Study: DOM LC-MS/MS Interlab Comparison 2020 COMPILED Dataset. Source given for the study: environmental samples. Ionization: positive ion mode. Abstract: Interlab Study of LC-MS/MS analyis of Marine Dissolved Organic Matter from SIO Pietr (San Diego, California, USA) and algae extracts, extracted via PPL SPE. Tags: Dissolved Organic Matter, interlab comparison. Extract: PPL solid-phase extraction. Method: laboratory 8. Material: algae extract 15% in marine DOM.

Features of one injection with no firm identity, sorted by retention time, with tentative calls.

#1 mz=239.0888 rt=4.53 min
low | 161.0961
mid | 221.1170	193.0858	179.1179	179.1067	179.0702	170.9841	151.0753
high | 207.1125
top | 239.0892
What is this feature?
The ion is C10H16NaO5+. Another ion of the same compound would help confirm this.

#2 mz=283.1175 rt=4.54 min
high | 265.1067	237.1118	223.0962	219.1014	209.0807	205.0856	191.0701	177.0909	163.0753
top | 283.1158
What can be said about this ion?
Mass differences fit H2O to 265.1067, CH2O2 to 237.1118, C2H4O2 to 223.0962, CH2O2 + H2O to 219.1014.

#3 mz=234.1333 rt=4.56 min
high | 220.0229	216.1013	199.0965 [C10H15O4+]	167.0702 [C9H11O3+]	157.1223 [C9H17O2+]	139.0751 [C8H11O2+]	115.0578	97.1016 [C7H13+]
top | 217.1255	125.0962 [C8H13O+]
Best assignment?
Likely formula C10H16O5 ([M+NH4]+, ion C10H20NO5+). A better scan would help confirm this.
